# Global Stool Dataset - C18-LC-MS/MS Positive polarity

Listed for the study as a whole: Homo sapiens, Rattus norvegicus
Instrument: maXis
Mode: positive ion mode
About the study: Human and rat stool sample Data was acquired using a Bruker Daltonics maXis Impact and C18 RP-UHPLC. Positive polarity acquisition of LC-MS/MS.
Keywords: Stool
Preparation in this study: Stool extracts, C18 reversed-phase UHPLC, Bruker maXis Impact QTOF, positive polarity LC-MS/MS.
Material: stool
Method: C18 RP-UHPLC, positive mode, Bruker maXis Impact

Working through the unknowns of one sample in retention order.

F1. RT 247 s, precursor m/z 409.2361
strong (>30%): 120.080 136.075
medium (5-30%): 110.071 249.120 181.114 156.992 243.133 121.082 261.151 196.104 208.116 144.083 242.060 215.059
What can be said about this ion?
Fragments with one fitting formula: 120.080 C8H10N+. Often a marker: 120.080 (phenylalanine immonium); isomers are possible.

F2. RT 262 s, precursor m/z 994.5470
strong (>30%): 768.376 769.380 994.544 [precursor]
medium (5-30%): 671.323 770.381 672.328 574.271 211.156 195.114 227.175 [C12H23N2O2+]
weak (<5%): 637.248 421.292 771.396 750.362
Best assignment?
Ion formula probably C46H76N9O15+. Confidence 0.66.

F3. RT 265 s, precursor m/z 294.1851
strong (>30%): 216.092 [C17H12+•] 231.117 [C18H15+ loss of C2H9NO] 215.085 205.101 [C16H13+ loss of C4H11NO]
medium (5-30%): 276.173 [C20H22N+ loss of H2O] 191.085 [C15H11+] 217.097 203.084 229.102 232.120 179.084 [C14H11+] 153.070 [C12H9+] 115.053 [C9H7+] 204.091
What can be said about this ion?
Tentatively E-10-Hydroxyamitriptyline, CN(C)CCC=C1c2ccccc2CC(O)c2ccccc21 or a related isomer (C20H23NO, [M+H]+). Likely class: Dibenzocycloheptenes. Confidence 0.51.
Candidates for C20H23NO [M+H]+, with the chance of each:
- E-10-Hydroxyamitriptyline, CN(C)CCC=C1c2ccccc2CC(O)c2ccccc21: 29%
- CN(C)CCCC1(O)C=c2ccccc2=Cc2ccccc21: 9%
- CN(C)CCCC1(O)c2ccccc2C=Cc2ccccc21: 5%
- none of these: 57%

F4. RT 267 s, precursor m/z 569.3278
strong (>30%): 339.165 [C15H23N4O5+] 183.110 [C7H13N5O+•] 229.153 [C11H21N2O3+] 129.101 [C6H13N2O+] 120.080 [C8H10N+] 228.132 [C10H18N3O3+] 226.152 [C9H18N6O+•] 101.071 [C4H9N2O+] 313.194 199.178 201.125 [C12H15N3+•] 110.071 [C5H8N3+] 185.100 345.182
Which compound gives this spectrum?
C26H45N6O8+; most likely C26H44N6O8 as [M+H]+. No structure assigned. A better scan would help confirm this. Confidence 0.89.
Candidates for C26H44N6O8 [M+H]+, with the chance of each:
- CCC(C)C(NC(=O)C(CCC(N)=O)NC(=O)C(NC(=O)C1CCC(=O)N1)C(C)C)C(=O)NC(C(=O)O)C(C)C (in silico): 7%
- CC(C)CC(NC(=O)C(CCC(N)=O)NC(=O)C(NC(=O)C1CCC(=O)N1)C(C)C)C(=O)NC(C(=O)O)C(C)C (in silico): 3%
- none of these: 90%

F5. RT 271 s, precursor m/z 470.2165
strong (>30%): 231.116 [C18H15+] 276.173 [C20H22N+] 216.093 [C17H12+•] 294.185 [C20H24NO+]
medium (5-30%): 277.176 193.099 191.087 232.119 217.094 347.163 [C23H23O3+] 132.101 [C6H14NO2+] 222.097 [C8H16NO6+] 178.071 [C6H12NO5+] 249.126 [C18H17O+]
What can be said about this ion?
C26H32NO7+; most likely C26H31NO7 as [M+H]+. No structure assigned. A better scan would help confirm this. Confidence 0.87.
Candidates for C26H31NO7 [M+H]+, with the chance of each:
- CN(C)CCC=C1c2ccccc2CC(OC2OC(C(=O)O)C(O)C(O)C2O)c2ccccc21 (in silico): 15%
- C[N+](C)(CCC=C1c2ccccc2CC(O)c2ccccc21)C1OC(C(=O)[O-])C(O)C(O)C1O: 8%
- none of these: 77%

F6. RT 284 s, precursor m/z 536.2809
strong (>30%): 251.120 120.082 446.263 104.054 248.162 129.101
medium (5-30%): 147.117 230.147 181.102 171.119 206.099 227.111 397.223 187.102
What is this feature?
Fragments with one fitting formula: 147.117 C11H15+.

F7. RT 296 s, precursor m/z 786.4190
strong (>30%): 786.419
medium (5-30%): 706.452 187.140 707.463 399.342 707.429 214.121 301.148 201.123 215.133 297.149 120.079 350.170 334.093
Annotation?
Losses from the precursor: HPO3 to 706.452.

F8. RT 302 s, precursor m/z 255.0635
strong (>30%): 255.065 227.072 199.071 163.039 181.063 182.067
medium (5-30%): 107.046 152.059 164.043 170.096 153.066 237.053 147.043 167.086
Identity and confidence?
Ion formula probably C15H11O4+. Some main peaks are unassigned, so the spectrum may be mixed.

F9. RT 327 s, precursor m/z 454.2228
strong (>30%): 233.132 [C18H17+ (piece *CCC=C1c2ccccc2CCc2ccccc21)] 278.190 [C20H24N+] 117.070 [C9H9+]
medium (5-30%): 191.085 [C15H11+] 105.070 [C8H9+] 234.135 279.193 218.108 [C17H14+•] 155.085 [C12H11+] 205.101 [C16H13+ (piece *C=C1c2ccccc2CCc2ccccc21)] 179.084 [C14H11+] 454.222 [precursor] 178.077 192.089
Which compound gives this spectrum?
Likely C[N+](C)(CCC=C1c2ccccc2CCc2ccccc21)C1OC(C(=O)[O-])C(O)C(O)C1O (C26H31NO6, [M+H]+). Confidence 0.76.
Candidates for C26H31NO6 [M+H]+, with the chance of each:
- C[N+](C)(CCC=C1c2ccccc2CCc2ccccc21)C1OC(C(=O)[O-])C(O)C(O)C1O: 76%
- none of these: 24%

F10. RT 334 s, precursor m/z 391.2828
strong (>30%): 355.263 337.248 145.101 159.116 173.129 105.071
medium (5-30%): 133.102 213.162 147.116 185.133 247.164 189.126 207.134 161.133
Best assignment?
Losses from the precursor: 2 H2O to 355.263. Fragments with one fitting formula: 159.116 C12H15+, 147.116 C11H15+, 145.101 C11H13+, 133.102 C10H13+.

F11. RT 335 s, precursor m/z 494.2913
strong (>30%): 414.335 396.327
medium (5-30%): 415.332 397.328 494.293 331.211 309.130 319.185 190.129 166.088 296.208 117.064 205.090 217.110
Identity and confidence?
Ion formula probably C27H44NO5S+. A better scan would help confirm this.

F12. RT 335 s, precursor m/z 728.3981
strong (>30%): 728.398 [precursor] 615.311 587.325 502.227 700.398 [C35H54N7O8+ loss of CO]
medium (5-30%): 405.181 [C24H25N2O4+] 242.115 [C11H12N7+] 474.237 [C28H32N3O4+] 588.327 [C31H46N3O8+] 616.322 377.176 211.142 [C11H19N2O2+] 603.347 195.109
What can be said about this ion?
Ion formula probably C36H54N7O9+. Confidence 0.59.
Candidates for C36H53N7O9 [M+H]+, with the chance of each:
- CC(C)CC1NC(=O)C(Cc2ccc(O)cc2)NC(=O)CNC(=O)C(CO)NC(=O)C2CCCN2C(=O)C2CCCN2C(=O)C(CC(C)C)NC1=O: 15%
- Citrusin III, CC(C)CC1NC(=O)C2CCCN2C(=O)C(CO)NC(=O)CNC(=O)C(Cc2ccc(O)cc2)NC(=O)C2CCCN2C(=O)C(CC(C)C)NC1=O: 11%
- none of these: 74%

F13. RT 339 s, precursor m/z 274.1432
strong (>30%): 189.054 [C11H9O3+ loss of C5H11N] 147.045
medium (5-30%): 161.056 143.049 [C10H7O+] 171.045 115.054 [C9H7+] 123.043 [C7H7O2+] 274.143 [precursor] 133.063 152.109 190.060 105.069 [C8H9+] 151.101 124.056
Which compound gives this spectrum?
The ion is C16H20NO3+. A better scan would help confirm this. Confidence 0.97.

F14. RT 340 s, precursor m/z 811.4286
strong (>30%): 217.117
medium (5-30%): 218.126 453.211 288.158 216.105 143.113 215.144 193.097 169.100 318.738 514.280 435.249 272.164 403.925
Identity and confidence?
Fragments with one fitting formula: 169.100 C13H13+.

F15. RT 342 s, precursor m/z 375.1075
strong (>30%): 345.059 [C17H13O8+ loss of C2H6] 375.105 [precursor]
medium (5-30%): 346.066 [C17H14O8+•] 360.088 299.053 [C16H11O6+ loss of C3H8O2] 361.082 327.049 [C17H11O7+ loss of C2H8O] 330.038 313.213 355.267 145.100 [C11H13+] 211.024 [C9H7O6+]
weak (<5%): 135.084 302.038
Best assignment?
C19H19O8+; most likely C19H18O8 as [M+H]+. No structure assigned. Likely class: Flavonoids. Confidence 0.82.

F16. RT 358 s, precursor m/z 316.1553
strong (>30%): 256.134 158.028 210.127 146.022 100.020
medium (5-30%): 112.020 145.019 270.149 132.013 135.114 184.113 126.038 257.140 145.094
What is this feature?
Losses from the precursor: CH2O2 to 270.149, C2H4O2 to 256.134, C5H8O4 to 184.113.

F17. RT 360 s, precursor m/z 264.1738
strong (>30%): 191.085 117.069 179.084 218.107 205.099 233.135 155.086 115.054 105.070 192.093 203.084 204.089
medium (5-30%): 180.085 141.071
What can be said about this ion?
The ion is C19H22N+. A better scan would help confirm this.

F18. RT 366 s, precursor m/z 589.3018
strong (>30%): 464.217 [C26H30N3O5+] 465.223 [C28H33O6+] 466.231 [C26H32N3O5+] 346.192 348.206 [C22H26N3O+]
medium (5-30%): 406.208 [C21H30N2O6+•] 589.304 [precursor] 421.235 299.140 301.155 392.193 343.165 [C19H23N2O4+] 467.229 447.212 [C28H31O5+]
Annotation?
C33H41N4O6+; most likely C33H40N4O6 as [M+H]+. No structure assigned. Likely class: Tetrapyrroles and derivatives. Confidence 0.85.
Candidates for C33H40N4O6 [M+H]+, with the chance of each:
- CC=C1C(=CC2=NC(=Cc3[nH]c(CC4NC(=O)C(CC)=C4C)c(C)c3CCC(=O)O)C(CCC(=O)O)=C2C)NC(=O)C1C (in silico): 13%
- none of these: 87%

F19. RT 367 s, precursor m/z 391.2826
strong (>30%): 355.261 [C24H35O2+ loss of 2 H2O] 213.162 [C16H21+] 147.118
medium (5-30%): 337.250 [C24H33O+ loss of 3 H2O] 159.115 [C12H15+] 207.135 173.130 145.101 [C11H13+] 161.133 356.264 107.084 [C8H11+] 95.081 135.117 [C10H15+] 171.115 [C13H15+]
Best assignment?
C24H39O4+; most likely C24H40O5 as [M+H-H2O]+. No structure assigned. Likely class: Steroids and steroid derivatives. Confidence 0.83.
Candidates, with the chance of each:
- 3a,7k-chenodeoxy-cholic-acid, CC(CCC(=O)O)C1CCC2C3C(=O)CC4CC(O)CCC4(C)C3CCC12C as [M+H]+: 15%
- 3alpha,12alpha-Dihydroxy-5beta-chol-7-en-24-oic Acid, CC(CCC(=O)O)C1CCC2C3=CCC4CC(O)CCC4(C)C3CC(O)C21C as [M+H]+: 10%
- 7alpha,12alpha-Dihydroxy-5beta-chol-3-en-24-oic Acid, CC(CCC(=O)O)C1CCC2C3C(O)CC4C=CCCC4(C)C3CC(O)C12C as [M+H]+: 8%
- CC(CCC(=O)O)C1CCC2C3C(O)CC4CC(O)CCC4(C)C3C(O)CC12C as [M+H-H2O]+: 6%
- 3a,4b,12a-Trihydroxy-5b-cholanoic acid, CC(CCC(=O)O)C1CCC2C3CCC4C(O)C(O)CCC4(C)C3CC(O)C12C as [M+H-H2O]+: 6%
- none of these: 55%

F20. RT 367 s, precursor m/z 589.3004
strong (>30%): 464.217 465.224 [C28H33O6+] 348.206 [C22H26N3O+] 406.216 [C29H28NO+]
medium (5-30%): 466.228 589.300 [precursor] 421.233 346.188 [C22H24N3O+] 447.217 467.233 392.197 405.202 129.103 343.158 [C14H23N4O6+]
Best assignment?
C33H41N4O6+; most likely C33H40N4O6 as [M+H]+. No structure assigned. Likely class: Tetrapyrroles and derivatives. Confidence 0.85.
Candidates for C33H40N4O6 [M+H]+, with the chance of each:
- CC=C1C(=CC2=NC(=Cc3[nH]c(CC4NC(=O)C(CC)=C4C)c(C)c3CCC(=O)O)C(CCC(=O)O)=C2C)NC(=O)C1C (in silico): 13%
- none of these: 87%

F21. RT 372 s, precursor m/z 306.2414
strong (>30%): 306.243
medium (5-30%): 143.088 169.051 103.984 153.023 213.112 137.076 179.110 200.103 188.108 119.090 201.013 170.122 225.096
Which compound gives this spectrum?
Ion formula probably C19H32NO2+.

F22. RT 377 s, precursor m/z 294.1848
strong (>30%): 233.131 [C18H17+ (piece *CCC=C1c2ccccc2CCc2ccccc21)] 191.085 [C15H11+] 218.109 [C17H14+•] 117.069 [C9H9+] 205.099 [C16H13+ (piece *C=C1c2ccccc2CCc2ccccc21)] 105.070 [C8H9+] 192.088 155.085 [C12H11+]
medium (5-30%): 179.086 [C14H11+] 129.071 204.092 [C16H12+•] 118.070 234.135 203.084
Which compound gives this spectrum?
Likely Amitriptylinoxide, C[N+](C)([O-])CCC=C1c2ccccc2CCc2ccccc21 (C20H23NO, [M+H]+). Likely class: Dibenzocycloheptenes. Confidence 0.75.
Candidates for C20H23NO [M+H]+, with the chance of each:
- Amitriptylinoxide, C[N+](C)([O-])CCC=C1c2ccccc2CCc2ccccc21: 75%
- OCCNCCC=C1c2ccccc2CCc2ccccc21 (in silico): 3%
- none of these: 22%

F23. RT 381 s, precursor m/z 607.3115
strong (>30%): 166.084 [C7H10N4O+•] 180.102 [C10H14NO2+] 148.076
medium (5-30%): 303.170 [C17H23N2O3+] 411.190 [C23H27N2O5+] 273.162 [C21H21+] 412.198 [C26H26N3O2+] 291.172 167.090 427.203 287.140 285.115 [C20H15NO+•] 429.206 191.094 [C11H13NO2+•]
Annotation?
C33H43N4O7+; most likely C33H42N4O7 as [M+H]+. No structure assigned. Likely class: Tetrapyrroles and derivatives. A better scan would help confirm this. Confidence 0.77.

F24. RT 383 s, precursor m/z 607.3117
strong (>30%): 166.085 [C9H12NO2+] 180.099 411.199 [C22H27N4O4+] 291.167 [C16H23N2O3+] 148.075 [C9H10NO+] 303.164 [C12H23N4O5+] 509.165
medium (5-30%): 305.145 [C11H21N4O6+] 412.220 [C23H30N3O4+] 304.171 429.209 [C22H29N4O5+] 163.113 229.109 [C14H15NO2+•] 128.870
Best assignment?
C33H43N4O7+; most likely C33H42N4O7 as [M+H]+. No structure assigned. Likely class: Tetrapyrroles and derivatives. A better scan would help confirm this. Confidence 0.77.

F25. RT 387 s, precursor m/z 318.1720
strong (>30%): 212.146 [C12H22NS+] 258.152 [C13H24NO2S+ loss of C2H4O2]
medium (5-30%): 260.148 272.164 213.150 113.960 166.154 169.109 254.160 214.157 [C15H20N+] 251.134 138.085 225.042 258.214
Which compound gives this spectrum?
Ion formula probably C15H28NO4S+. Confidence 0.52.

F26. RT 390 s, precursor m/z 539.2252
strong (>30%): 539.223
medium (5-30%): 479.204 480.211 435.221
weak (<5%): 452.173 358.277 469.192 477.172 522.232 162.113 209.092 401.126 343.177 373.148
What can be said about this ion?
The ion is C28H36NaO9+. This ion alone may not settle the call.

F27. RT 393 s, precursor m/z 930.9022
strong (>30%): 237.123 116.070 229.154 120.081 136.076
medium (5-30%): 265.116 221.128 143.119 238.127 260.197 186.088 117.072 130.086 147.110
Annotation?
Fragments with one fitting formula: 136.076 C8H10NO+, 120.081 C8H10N+, 116.070 C5H10NO2+. Often a marker: 136.076 (tyrosine immonium), 120.081 (phenylalanine immonium); isomers are possible.

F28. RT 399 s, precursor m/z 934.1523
strong (>30%): 237.123 116.070 [C5H10NO2+] 136.075
medium (5-30%): 229.153 265.119 187.145 238.126 147.111 352.147 143.118 [C7H15N2O+] 192.100 173.128 117.073 266.118
What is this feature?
Tentatively 3-Hydroxy-3-methylglutaryl-CoA, CC(O)(CC(=O)O)CC(=O)SCCNC(=O)CCNC(=O)C(O)C(C)(C)COP(=O)(O)OP(=O)(O)OCC1OC(n2cnc3c(N)ncnc32)C(O)C1OP(=O)(O)O or a related isomer (C27H44N7O20P3S, [M+Na]+). A better scan would help confirm this. Confidence 0.66.
Candidates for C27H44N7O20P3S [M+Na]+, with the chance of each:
- 3-Hydroxy-3-methylglutaryl-CoA, CC(O)(CC(=O)O)CC(=O)SCCNC(=O)CCNC(=O)C(O)C(C)(C)COP(=O)(O)OP(=O)(O)OCC1OC(n2cnc3c(N)ncnc32)C(O)C1OP(=O)(O)O: 35%
- 3-Hydroxyadipyl-CoA, CC(C)(COP(=O)(O)OP(=O)(O)OCC1OC(n2cnc3c(N)ncnc32)C(O)C1OP(=O)(O)O)C(O)C(=O)NCCC(=O)NCCSC(=O)CC(O)CCC(=O)O: 4%
- none of these: 61%

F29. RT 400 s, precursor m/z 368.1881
strong (>30%): 132.012 [C4H6NO2S+] 308.166 [C17H26NO2S+ loss of C2H4O2] 368.190 [precursor] 322.186 146.026 [C5H8NO2S+]
medium (5-30%): 219.121 137.042 [C8H9S+] 158.028 262.162 [C16H24NS+] 91.054 [C7H7+] 193.101 [C15H13+] 105.072 98.059 [C5H8NO+] 117.068
Annotation?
C19H30NO4S+; most likely C19H29NO4S as [M+H]+. No structure assigned. Confidence 0.84.
